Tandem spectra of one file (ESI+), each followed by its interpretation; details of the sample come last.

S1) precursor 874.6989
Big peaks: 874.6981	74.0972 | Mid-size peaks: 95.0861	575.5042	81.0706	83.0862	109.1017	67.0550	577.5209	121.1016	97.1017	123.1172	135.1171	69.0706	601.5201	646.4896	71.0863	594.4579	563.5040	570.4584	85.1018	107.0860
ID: Composition C55H94NaO6+; not identified further. What was isolated is the M+1 isotope of that ion. Retention time: 18.4 min. Energy setting: 27.5.

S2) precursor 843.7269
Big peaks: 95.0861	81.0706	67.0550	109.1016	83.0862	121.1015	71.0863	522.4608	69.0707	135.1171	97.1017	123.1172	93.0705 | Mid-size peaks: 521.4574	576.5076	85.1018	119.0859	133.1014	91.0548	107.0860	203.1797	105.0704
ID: Best ion formula, uncertain: C53H96NO6+. Retention time: 18.4 min. Energy setting: 27.5.

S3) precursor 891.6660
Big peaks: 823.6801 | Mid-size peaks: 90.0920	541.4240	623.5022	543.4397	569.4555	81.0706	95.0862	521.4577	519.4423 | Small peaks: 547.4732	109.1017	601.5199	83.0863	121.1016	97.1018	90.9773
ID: Fragments with one fitting formula: 95.0862 C7H11+, 90.0920 C4H12NO+, 81.0706 C6H9+. Formula: undetermined. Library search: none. Retention time: 18.4 min. Energy setting: 27.5.

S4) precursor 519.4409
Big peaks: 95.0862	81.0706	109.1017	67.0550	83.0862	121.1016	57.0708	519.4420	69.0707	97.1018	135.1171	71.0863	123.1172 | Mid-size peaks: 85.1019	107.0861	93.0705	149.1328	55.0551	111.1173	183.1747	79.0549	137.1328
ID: Best ion formula, uncertain: C33H59O4+. Retention time: 18.4 min. Energy setting: 27.5.

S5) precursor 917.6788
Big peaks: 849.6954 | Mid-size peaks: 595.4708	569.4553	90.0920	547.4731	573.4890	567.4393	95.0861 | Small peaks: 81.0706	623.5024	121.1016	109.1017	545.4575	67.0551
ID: Fragments with one fitting formula: 95.0861 C7H11+, 90.0920 C4H12NO+. Formula: undetermined. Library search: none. Retention time: 18.4 min. Energy setting: 27.5.

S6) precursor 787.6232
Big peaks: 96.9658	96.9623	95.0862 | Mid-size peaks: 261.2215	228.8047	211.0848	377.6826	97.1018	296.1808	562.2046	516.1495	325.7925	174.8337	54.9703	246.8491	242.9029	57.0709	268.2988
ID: Composition C47H88KO6+; not identified further. This ion alone may not settle the call. Much of the strong signal is not assigned to this ion. Retention time: 18.4 min. Energy setting: 27.5.

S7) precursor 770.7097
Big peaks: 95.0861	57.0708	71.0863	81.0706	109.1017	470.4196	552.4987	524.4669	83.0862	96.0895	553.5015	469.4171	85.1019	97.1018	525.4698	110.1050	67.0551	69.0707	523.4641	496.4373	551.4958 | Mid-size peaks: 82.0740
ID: Fragments with one fitting formula: 109.1017 C8H13+, 97.1018 C7H13+, 95.0861 C7H11+, 85.1019 C6H13+, 83.0862 C6H11+, 81.0706 C6H9+, 71.0863 C5H11+, 67.0551 C5H7+. Formula: undetermined. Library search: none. Retention time: 18.4 min. Energy setting: 27.5.

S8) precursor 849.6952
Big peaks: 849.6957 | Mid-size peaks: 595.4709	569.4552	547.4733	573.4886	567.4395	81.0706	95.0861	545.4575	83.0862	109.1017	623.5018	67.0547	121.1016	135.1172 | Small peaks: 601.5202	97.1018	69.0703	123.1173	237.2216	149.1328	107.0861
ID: Best ion formula, uncertain: C53H94NaO6+. Retention time: 18.4 min. Energy setting: 27.5.

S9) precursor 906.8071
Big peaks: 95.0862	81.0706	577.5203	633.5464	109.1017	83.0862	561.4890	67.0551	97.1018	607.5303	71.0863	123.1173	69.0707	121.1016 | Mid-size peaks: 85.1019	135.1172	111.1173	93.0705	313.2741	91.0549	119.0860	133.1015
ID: Best ion formula, uncertain: C56H106NO7+. The spectrum may be mixed. Retention time: 18.5 min. Energy setting: 27.5.

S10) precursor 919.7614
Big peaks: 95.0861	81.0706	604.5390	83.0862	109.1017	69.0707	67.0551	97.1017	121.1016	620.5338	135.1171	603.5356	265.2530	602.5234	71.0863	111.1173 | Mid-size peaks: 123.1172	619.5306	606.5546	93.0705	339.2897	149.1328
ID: Best ion formula, uncertain: C59H100NO6+. The spectrum may be mixed. Retention time: 18.5 min. Energy setting: 27.5.

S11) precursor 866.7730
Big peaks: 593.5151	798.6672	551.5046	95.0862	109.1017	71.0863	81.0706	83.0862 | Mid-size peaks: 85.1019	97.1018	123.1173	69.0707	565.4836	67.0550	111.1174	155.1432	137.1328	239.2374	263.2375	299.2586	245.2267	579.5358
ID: Fragments with one fitting formula: 109.1017 C8H13+, 97.1018 C7H13+, 95.0862 C7H11+, 85.1019 C6H13+, 83.0862 C6H11+, 81.0706 C6H9+, 71.0863 C5H11+, 69.0707 C5H9+. Formula: undetermined. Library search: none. The spectrum may be mixed. Retention time: 18.5 min. Energy setting: 27.5.

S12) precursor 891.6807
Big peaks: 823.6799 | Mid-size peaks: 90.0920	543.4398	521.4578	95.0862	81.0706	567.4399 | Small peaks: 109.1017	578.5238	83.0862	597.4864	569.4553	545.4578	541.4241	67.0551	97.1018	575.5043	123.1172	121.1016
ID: Fragments with one fitting formula: 95.0862 C7H11+, 90.0920 C4H12NO+, 81.0706 C6H9+. Formula: undetermined. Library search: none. Retention time: 18.6 min. Energy setting: 27.5.

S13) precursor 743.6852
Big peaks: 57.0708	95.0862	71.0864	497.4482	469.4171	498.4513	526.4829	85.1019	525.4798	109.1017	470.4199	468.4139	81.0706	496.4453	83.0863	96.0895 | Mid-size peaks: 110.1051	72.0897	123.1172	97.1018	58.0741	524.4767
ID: Fragments with one fitting formula: 109.1017 C8H13+, 97.1018 C7H13+, 95.0862 C7H11+, 85.1019 C6H13+, 83.0863 C6H11+, 81.0706 C6H9+, 71.0864 C5H11+. Formula: undetermined. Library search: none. Retention time: 18.6 min. Energy setting: 27.5.

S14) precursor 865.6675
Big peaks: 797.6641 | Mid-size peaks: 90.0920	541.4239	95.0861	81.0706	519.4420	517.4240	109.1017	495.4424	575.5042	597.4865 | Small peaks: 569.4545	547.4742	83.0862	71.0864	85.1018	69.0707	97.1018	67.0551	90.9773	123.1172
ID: Composition C53H94KO6+; not identified further. This ion alone may not settle the call. Retention time: 18.6 min. Energy setting: 27.5.

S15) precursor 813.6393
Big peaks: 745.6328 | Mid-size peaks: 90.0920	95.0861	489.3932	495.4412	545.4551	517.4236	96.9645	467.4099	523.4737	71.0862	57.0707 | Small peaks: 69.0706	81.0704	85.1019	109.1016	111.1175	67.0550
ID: Best ion formula, uncertain: C47H90O8P+. This scan alone may not settle the call. Retention time: 18.6 min. Energy setting: 27.5.

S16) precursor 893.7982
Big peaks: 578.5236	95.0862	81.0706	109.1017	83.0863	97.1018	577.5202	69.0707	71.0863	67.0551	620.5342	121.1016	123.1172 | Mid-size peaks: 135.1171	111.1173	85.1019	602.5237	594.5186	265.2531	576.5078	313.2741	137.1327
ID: Composition C55H106NO7+; not identified further. What was isolated is the M+1 isotope of that ion. Retention time: 18.6 min. Energy setting: 27.5.

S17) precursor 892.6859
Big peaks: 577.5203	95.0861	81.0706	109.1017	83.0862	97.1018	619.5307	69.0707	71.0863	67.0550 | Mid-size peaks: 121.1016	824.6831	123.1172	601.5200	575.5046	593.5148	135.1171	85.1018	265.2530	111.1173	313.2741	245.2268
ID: Fragments with one fitting formula: 109.1017 C8H13+, 97.1018 C7H13+, 95.0861 C7H11+, 83.0862 C6H11+, 81.0706 C6H9+, 71.0863 C5H11+, 69.0707 C5H9+, 67.0550 C5H7+. Formula: undetermined. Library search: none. The spectrum may be mixed. Retention time: 18.6 min. Energy setting: 27.5.

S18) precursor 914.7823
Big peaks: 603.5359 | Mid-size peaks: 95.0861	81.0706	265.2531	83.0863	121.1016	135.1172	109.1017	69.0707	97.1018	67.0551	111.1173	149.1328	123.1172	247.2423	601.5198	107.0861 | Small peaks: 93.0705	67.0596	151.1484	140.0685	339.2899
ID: Best ion formula, uncertain: C55H105NNaO7+. This ion alone may not settle the call. Retention time: 18.7 min. Energy setting: 27.5.

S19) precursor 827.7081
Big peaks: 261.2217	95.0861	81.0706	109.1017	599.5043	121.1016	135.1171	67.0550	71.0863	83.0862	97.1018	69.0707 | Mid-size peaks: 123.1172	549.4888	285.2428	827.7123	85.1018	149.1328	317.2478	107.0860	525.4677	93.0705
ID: Fragments with one fitting formula: 109.1017 C8H13+, 97.1018 C7H13+, 95.0861 C7H11+, 83.0862 C6H11+, 81.0706 C6H9+, 71.0863 C5H11+, 69.0707 C5H9+, 67.0550 C5H7+. Formula: undetermined. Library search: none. Retention time: 18.7 min. Energy setting: 27.5.

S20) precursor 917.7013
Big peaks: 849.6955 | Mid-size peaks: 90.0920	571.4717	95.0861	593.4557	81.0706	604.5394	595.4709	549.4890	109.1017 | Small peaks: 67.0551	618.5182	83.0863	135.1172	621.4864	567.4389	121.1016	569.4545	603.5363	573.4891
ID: Composition C57H98KO6+; not identified further. This ion alone may not settle the call. Retention time: 18.8 min. Energy setting: 27.5.

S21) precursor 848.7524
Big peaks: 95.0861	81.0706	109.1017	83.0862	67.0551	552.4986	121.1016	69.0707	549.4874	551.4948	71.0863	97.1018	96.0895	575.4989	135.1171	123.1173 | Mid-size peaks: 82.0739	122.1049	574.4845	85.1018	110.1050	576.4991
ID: Fragments with one fitting formula: 109.1017 C8H13+, 97.1018 C7H13+, 95.0861 C7H11+, 83.0862 C6H11+, 81.0706 C6H9+, 71.0863 C5H11+, 69.0707 C5H9+, 67.0551 C5H7+. Formula: undetermined. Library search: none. Retention time: 18.9 min. Energy setting: 27.5.

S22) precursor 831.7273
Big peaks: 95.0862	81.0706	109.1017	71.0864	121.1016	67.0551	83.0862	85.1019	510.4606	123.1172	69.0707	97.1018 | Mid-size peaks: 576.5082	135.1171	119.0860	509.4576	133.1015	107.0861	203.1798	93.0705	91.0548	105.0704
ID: Best ion formula, uncertain: C52H96NO6+. Retention time: 18.9 min. Energy setting: 27.5.

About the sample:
Source: Homo sapiens
Instrument: Thermo Q Exactive Orbitrap
Clinical group: healthy
Material: adipose tissue
Extract: hexane phase (neutral lipids)
This injection: extraction phase: HEX; sample source: Gluteal WAT
Data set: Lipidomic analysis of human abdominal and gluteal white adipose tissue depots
